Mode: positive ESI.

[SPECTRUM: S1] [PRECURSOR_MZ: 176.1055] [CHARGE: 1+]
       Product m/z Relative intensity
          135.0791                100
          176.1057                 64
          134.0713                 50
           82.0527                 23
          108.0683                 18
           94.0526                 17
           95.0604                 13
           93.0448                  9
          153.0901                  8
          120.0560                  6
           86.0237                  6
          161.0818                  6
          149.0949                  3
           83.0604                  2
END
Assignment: By mass alone: 134.0713 C7H8N3+, 120.0560 C6H6N3+. Elutes at 0.5 min.

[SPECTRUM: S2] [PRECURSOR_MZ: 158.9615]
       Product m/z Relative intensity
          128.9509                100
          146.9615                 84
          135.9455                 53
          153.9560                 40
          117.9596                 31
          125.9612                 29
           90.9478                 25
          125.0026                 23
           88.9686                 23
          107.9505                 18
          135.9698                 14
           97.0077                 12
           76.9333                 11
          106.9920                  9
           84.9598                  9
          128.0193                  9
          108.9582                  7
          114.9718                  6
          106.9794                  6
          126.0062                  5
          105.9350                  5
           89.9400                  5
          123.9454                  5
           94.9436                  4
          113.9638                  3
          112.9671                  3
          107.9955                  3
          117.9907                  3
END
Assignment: Reads as inorganic or metal-containing ion. Confidence 0.80. Elutes at 0.5 min.

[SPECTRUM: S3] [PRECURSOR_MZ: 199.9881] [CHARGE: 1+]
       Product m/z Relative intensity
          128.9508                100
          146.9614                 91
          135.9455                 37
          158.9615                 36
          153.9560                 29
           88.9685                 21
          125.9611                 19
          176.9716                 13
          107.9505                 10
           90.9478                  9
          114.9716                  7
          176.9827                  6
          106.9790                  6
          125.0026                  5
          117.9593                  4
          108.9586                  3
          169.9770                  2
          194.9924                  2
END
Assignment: Reads as inorganic or metal-containing ion. Confidence 0.80. Elutes at 0.5 min.

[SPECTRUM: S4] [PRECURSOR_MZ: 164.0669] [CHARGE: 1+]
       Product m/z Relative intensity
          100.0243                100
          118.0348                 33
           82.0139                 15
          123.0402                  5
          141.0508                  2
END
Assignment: Probably not a sample metabolite as such: magnesium adduct ion, MgC6H10N3O+. Confidence 0.56. Elutes at 0.5 min.

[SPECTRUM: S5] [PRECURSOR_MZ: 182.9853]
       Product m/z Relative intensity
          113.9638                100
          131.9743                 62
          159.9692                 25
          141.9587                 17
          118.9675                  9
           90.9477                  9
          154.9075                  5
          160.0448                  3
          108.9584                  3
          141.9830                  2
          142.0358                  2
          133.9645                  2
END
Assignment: Reads as inorganic or metal-containing ion. Confidence 0.80. Elutes at 0.6 min.

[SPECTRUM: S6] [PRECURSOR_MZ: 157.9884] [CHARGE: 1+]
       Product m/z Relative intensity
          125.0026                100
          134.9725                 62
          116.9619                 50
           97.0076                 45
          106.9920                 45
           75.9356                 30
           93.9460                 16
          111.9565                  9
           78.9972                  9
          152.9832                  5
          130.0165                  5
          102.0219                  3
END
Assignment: Reads as inorganic or metal-containing ion. Confidence 0.80. Elutes at 0.6 min.

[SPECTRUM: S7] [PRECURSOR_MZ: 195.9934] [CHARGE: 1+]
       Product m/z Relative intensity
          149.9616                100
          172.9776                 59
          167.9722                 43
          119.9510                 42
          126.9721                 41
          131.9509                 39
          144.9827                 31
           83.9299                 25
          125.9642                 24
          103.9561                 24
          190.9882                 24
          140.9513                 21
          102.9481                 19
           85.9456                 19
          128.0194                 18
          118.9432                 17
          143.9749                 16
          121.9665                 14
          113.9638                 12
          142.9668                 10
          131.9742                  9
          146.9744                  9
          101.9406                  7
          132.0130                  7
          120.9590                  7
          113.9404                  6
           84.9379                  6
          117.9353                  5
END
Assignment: Reads as inorganic or metal-containing ion. Confidence 0.80. Elutes at 0.6 min.

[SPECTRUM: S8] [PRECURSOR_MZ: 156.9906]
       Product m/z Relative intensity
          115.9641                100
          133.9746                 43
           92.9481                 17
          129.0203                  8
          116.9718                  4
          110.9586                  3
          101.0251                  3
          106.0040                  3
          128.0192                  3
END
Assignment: Reads as inorganic or metal-containing ion. Confidence 0.80. Elutes at 0.6 min.

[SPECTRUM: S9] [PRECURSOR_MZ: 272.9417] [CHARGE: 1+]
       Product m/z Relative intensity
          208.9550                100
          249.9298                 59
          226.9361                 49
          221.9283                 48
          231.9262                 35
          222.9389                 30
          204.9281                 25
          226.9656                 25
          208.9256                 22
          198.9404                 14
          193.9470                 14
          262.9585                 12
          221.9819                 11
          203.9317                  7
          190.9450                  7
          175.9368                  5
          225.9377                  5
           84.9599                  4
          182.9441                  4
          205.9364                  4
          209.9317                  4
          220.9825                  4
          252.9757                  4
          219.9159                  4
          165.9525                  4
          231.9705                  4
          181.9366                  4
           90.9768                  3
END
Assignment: Reads as inorganic or metal-containing ion. Confidence 0.80. Elutes at 0.6 min.

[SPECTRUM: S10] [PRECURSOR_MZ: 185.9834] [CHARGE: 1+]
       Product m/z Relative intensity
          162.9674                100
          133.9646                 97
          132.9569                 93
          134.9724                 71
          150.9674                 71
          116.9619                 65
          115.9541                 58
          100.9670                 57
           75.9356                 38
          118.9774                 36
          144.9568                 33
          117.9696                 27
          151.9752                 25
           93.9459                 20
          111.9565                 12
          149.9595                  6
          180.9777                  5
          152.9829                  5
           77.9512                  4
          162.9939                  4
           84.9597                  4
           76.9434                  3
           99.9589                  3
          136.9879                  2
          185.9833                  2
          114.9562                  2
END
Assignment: Reads as inorganic or metal-containing ion. Confidence 0.80. Elutes at 0.6 min.

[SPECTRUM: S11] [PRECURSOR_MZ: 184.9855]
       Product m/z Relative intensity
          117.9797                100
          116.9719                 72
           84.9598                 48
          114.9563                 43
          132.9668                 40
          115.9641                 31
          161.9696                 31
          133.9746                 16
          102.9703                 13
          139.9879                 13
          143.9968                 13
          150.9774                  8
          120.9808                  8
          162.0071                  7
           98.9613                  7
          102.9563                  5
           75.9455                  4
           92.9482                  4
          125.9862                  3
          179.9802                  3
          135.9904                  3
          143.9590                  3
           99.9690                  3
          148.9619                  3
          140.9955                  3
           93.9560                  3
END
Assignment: Reads as inorganic or metal-containing ion. Confidence 0.80. Elutes at 0.6 min.

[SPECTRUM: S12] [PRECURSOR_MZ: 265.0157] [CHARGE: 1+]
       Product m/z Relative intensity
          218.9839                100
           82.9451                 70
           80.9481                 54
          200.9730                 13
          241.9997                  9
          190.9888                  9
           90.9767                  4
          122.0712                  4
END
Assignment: Reads as inorganic or metal-containing ion. Confidence 0.80. Elutes at 0.6 min.

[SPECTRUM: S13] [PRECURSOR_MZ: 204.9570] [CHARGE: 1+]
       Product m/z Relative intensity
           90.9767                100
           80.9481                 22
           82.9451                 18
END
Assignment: Reads as inorganic or metal-containing ion. Confidence 0.80. Elutes at 0.6 min.

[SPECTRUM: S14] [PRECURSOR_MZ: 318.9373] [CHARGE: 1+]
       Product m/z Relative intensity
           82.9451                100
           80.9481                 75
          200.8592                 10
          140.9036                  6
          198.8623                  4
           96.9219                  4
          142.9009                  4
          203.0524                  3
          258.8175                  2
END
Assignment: Reads as inorganic or metal-containing ion. Confidence 0.80. Elutes at 0.6 min.

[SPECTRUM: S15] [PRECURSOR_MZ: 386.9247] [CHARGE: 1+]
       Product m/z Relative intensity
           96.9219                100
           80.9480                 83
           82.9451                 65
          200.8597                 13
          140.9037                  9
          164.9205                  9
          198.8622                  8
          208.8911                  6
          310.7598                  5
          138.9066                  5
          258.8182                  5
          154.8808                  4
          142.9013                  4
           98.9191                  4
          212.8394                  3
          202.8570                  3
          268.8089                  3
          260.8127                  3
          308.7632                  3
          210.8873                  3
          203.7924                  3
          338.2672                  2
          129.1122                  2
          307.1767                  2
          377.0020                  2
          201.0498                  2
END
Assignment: Reads as inorganic or metal-containing ion. Confidence 0.80. Elutes at 0.6 min.

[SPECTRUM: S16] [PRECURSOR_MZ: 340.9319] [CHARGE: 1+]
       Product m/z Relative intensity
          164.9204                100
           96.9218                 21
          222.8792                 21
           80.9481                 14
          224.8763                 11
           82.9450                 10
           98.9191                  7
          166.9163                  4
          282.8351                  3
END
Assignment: Reads as inorganic or metal-containing ion. Confidence 0.80. Elutes at 0.6 min.

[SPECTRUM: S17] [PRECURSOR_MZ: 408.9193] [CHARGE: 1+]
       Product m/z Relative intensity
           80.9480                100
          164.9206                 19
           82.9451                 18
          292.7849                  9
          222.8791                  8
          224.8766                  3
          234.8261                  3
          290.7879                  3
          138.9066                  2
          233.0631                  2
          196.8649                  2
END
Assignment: Reads as inorganic or metal-containing ion. Confidence 0.80. Elutes at 0.6 min.

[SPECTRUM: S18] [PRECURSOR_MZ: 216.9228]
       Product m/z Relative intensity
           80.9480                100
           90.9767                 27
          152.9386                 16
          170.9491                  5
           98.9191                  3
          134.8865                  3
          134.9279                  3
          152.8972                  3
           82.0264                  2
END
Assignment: Reads as inorganic or metal-containing ion. Confidence 0.80. Elutes at 0.6 min.

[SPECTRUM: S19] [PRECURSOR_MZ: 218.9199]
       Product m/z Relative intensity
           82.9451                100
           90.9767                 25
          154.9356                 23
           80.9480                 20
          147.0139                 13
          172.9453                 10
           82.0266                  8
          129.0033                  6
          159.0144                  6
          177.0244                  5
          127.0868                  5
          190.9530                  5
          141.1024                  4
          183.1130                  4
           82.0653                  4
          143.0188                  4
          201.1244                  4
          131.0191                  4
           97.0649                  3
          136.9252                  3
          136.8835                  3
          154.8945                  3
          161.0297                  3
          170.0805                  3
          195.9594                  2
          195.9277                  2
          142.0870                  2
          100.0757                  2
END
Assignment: Reads as inorganic or metal-containing ion. Confidence 0.80. Elutes at 0.6 min.

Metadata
Mass spectrometer: Q Exactive
Study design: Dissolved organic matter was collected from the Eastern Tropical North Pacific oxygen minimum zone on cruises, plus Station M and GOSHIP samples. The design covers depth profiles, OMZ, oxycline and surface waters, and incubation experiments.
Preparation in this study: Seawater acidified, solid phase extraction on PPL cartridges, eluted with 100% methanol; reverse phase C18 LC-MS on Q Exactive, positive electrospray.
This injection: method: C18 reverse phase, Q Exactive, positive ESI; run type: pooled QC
Study: Lab ETNP 2017 and 2018
Keywords: DOM, marine metabolomes
MassIVE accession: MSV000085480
